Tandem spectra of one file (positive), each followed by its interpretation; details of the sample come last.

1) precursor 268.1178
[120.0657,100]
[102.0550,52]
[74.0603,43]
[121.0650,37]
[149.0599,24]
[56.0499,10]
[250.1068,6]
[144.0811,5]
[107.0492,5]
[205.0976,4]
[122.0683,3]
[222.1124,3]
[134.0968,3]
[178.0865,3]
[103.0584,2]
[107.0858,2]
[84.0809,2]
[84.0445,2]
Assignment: [M+H]+ of C13H17NO5; a weak lead is CC(O)C(NC(=O)CCc1ccccc1O)C(=O)O or something close to it. tR 2.3 min.
Candidates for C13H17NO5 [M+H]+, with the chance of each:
  CC(O)C(NC(=O)CCc1ccccc1O)C(=O)O (0.36)
  CC(O)C(NC(=O)CCc1cccc(O)c1)C(=O)O (in silico) (0.04)
  something else (0.60)
Assigned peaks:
  m/z 56.0499 C3H6N+
  m/z 74.0603 C3H8NO+
  m/z 102.0550 C4H8NO2+
  m/z 107.0492 C7H7O+
  m/z 120.0657 C4H10NO3+
  m/z 121.0650 C8H9O+
  m/z 144.0811 C10H10N+
  m/z 149.0599 C9H9O2+
  m/z 250.1068 C13H16NO4+ (H2O lost)

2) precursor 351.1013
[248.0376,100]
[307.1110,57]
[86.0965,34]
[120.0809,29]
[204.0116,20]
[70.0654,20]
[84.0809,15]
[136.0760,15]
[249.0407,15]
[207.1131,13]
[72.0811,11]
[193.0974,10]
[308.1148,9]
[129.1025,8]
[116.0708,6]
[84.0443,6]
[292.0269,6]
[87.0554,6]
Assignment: Mass differences fit CO2 to 307.1110. Low-mass fragments fit 136.0760 C8H10NO+, 129.1025 C6H13N2O+, 120.0809 C8H10N+, 116.0708 C5H10NO2+, 87.0554 C3H7N2O+, 86.0965 C5H12N+, 84.0809 C5H10N+, 84.0443 C4H6NO+, 72.0811 C4H10N+, 70.0654 C4H8N+. Often a marker: 120.0809 (phenylalanine immonium), 86.0965 (leucine or isoleucine immonium), 84.0809 (lysine or pipecolate immonium); isomers are possible. Formula candidates: C16H19N2O5S+ 0.28. tR 2.3 min.

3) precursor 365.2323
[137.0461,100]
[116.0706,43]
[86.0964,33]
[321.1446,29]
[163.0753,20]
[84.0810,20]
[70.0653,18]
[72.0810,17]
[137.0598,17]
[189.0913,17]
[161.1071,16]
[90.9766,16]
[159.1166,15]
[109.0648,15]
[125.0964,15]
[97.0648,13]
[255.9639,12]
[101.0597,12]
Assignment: Low-mass fragments fit 161.1071 C10H13N2+, 159.1166 C12H15+, 137.0598 C8H9O2+, 137.0461 C5H5N4O+, 125.0964 C8H13O+, 116.0706 C5H10NO2+, 109.0648 C7H9O+, 101.0597 C5H9O2+, 97.0648 C6H9O+, 86.0964 C5H12N+, 84.0810 C5H10N+, 72.0810 C4H10N+, 70.0653 C4H8N+. Often a marker: 86.0964 (leucine or isoleucine immonium), 84.0810 (lysine or pipecolate immonium), 70.0653 (proline immonium); isomers are possible. tR 2.9 min.

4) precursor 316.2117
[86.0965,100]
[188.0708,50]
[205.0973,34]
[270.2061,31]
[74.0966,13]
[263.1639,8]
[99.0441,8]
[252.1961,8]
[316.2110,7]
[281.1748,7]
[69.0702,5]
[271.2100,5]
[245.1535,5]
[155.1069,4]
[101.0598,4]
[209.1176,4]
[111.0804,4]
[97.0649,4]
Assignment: C16H30NO5+; most likely C16H29NO5 as [M+H]+. No structure assigned. tR 2.9 min.
Assigned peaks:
  m/z 69.0702 C5H9+
  m/z 74.0966 C4H12N+
  m/z 86.0965 C5H12N+
  m/z 99.0441 C5H7O2+
  m/z 101.0598 C5H9O2+
  m/z 155.1069 C9H15O2+
  m/z 245.1535 C16H21O2+ (H9NO3 lost)
  m/z 252.1961 C15H26NO2+ (CH2O2 + H2O lost)
  m/z 263.1639 C16H23O3+ (2 H2O + NH3 lost)
  m/z 270.2061 C15H28NO3+ (CH2O2 lost)
  m/z 281.1748 C16H25O4+ (H2O + NH3 lost)
  m/z 316.2110 C16H30NO5+ (precursor)

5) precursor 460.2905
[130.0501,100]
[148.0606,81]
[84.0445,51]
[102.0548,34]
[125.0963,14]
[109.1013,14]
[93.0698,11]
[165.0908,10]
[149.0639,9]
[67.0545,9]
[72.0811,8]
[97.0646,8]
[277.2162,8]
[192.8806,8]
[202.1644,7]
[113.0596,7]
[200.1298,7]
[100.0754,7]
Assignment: C23H42NO8+; most likely C23H41NO8 as [M+H]+. No structure assigned. Class: Carboxylic acids and derivatives. tR 3.5 min.
Assigned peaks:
  m/z 67.0545 C5H7+
  m/z 72.0811 C4H10N+
  m/z 84.0445 C4H6NO+
  m/z 93.0698 C7H9+
  m/z 97.0646 C6H9O+
  m/z 100.0754 C5H10NO+
  m/z 102.0548 C4H8NO2+
  m/z 109.1013 C8H13+
  m/z 113.0596 C6H9O2+
  m/z 125.0963 C8H13O+
  m/z 130.0501 C5H8NO3+
  m/z 148.0606 C5H10NO4+
  m/z 165.0908 C10H13O2+
  m/z 277.2162 C18H29O2+

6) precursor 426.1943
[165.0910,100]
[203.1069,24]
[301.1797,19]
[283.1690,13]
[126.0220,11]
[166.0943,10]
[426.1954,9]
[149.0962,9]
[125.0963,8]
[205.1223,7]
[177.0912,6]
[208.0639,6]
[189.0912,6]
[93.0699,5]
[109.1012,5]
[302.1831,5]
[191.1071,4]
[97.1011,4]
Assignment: C21H32NO6S+; most likely C21H31NO6S as [M+H]+. No structure assigned. tR 3.6 min.
Assigned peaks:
  m/z 93.0699 C7H9+
  m/z 97.1011 C7H13+
  m/z 109.1012 C8H13+
  m/z 125.0963 C8H13O+
  m/z 126.0220 C2H8NO3S+
  m/z 149.0962 C10H13O+
  m/z 165.0910 C10H13O2+
  m/z 177.0912 C11H13O2+
  m/z 189.0912 C12H13O2+
  m/z 191.1071 C12H15O2+
  m/z 203.1069 C13H15O2+
  m/z 205.1223 C13H17O2+
  m/z 208.0639 C7H14NO4S+
  m/z 283.1690 C19H23O2+
  m/z 301.1797 C19H25O3+
  m/z 426.1954 C21H32NO6S+ (precursor)

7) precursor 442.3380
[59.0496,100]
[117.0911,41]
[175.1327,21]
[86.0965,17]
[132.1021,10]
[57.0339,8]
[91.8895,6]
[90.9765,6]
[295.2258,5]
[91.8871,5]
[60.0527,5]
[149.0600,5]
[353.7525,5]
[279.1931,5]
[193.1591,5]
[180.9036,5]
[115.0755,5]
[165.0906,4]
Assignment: [M+NH4]+ of C21H44O8, probably PPG (7), CC(O)COC(C)COC(C)COC(C)COC(C)COC(C)COC(C)CO. tR 3.8 min.
Candidates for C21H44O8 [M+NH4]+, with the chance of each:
  PPG (7), CC(O)COC(C)COC(C)COC(C)COC(C)COC(C)COC(C)CO (0.72)
  something else (0.28)
Assigned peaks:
  m/z 57.0339 C3H5O+
  m/z 59.0496 C3H7O+
  m/z 115.0755 C6H11O2+
  m/z 117.0911 C6H13O2+
  m/z 149.0600 C9H9O2+
  m/z 165.0906 C10H13O2+
  m/z 175.1327 C9H19O3+
  m/z 193.1591 C13H21O+

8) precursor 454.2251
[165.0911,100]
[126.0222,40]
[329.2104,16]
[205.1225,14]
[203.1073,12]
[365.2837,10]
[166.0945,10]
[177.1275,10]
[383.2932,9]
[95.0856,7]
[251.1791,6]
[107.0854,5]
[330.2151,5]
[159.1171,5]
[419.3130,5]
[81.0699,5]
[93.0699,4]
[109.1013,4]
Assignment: Best ion formula, uncertain: C23H36NO6S+. tR 3.9 min.
Assigned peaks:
  m/z 81.0699 C6H9+
  m/z 93.0699 C7H9+
  m/z 95.0856 C7H11+
  m/z 107.0854 C8H11+
  m/z 109.1013 C8H13+
  m/z 126.0222 C2H8NO3S+
  m/z 159.1171 C12H15+
  m/z 165.0911 C10H13O2+
  m/z 177.1275 C12H17O+
  m/z 203.1073 C13H15O2+
  m/z 205.1225 C13H17O2+
  m/z 251.1791 C19H23+
  m/z 329.2104 C21H29O3+

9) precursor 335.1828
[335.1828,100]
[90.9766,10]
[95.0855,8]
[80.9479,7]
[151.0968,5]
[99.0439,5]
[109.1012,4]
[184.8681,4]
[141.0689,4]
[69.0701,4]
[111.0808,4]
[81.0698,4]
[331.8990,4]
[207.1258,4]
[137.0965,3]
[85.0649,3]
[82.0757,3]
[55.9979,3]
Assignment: The ion is C17H28NaO5+. Another ion of the same compound would help confirm this. tR 4.4 min.

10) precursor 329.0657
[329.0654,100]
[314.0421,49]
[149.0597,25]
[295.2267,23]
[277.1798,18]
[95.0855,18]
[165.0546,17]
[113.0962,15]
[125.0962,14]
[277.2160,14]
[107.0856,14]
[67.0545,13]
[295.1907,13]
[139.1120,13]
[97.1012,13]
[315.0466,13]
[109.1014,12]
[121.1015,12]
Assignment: Best ion formula, uncertain: C17H13O7+. tR 4.4 min.

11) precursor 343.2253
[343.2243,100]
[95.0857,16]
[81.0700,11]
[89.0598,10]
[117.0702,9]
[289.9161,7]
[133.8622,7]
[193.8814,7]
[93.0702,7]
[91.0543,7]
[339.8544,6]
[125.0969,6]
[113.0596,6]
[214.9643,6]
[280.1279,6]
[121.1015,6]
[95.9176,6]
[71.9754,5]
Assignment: Best ion formula, uncertain: C20H32NaO3+. Another ion of the same compound would help confirm this. tR 4.6 min.
Assigned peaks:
  m/z 81.0700 C6H9+
  m/z 91.0543 C7H7+
  m/z 93.0702 C7H9+
  m/z 95.0857 C7H11+
  m/z 113.0596 C6H9O2+
  m/z 117.0702 C9H9+
  m/z 121.1015 C9H13+
  m/z 125.0969 C8H13O+
  m/z 343.2243 C20H32NaO3+ (precursor)

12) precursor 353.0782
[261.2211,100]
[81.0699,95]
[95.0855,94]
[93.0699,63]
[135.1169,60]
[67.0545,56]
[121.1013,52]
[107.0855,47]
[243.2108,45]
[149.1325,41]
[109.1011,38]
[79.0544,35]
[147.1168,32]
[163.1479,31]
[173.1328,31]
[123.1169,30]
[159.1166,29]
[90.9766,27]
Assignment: The ion is C18H18KO5+. Another ion of the same compound would help confirm this. tR 5.0 min.
Assigned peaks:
  m/z 67.0545 C5H7+
  m/z 79.0544 C6H7+
  m/z 81.0699 C6H9+
  m/z 93.0699 C7H9+
  m/z 95.0855 C7H11+
  m/z 107.0855 C8H11+
  m/z 109.1011 C8H13+
  m/z 121.1013 C9H13+
  m/z 135.1169 C10H15+
  m/z 147.1168 C11H15+
  m/z 159.1166 C12H15+

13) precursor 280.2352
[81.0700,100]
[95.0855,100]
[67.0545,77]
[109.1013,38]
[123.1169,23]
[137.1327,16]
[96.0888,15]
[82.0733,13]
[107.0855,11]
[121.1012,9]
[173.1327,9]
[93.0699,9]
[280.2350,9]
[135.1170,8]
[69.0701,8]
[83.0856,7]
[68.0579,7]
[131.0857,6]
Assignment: The ion is C18H31O2+. What was isolated is the M+1 isotope of that ion. tR 5.4 min.

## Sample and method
Organism: Homo sapiens
Instrument: Q Exactive
Material: stool
Clinical group: schizophrenia
Method: positive mode, Q Exactive
Data set: Schizophrenia and aging study
Tags: Metabolomics, Stool, LC/MS
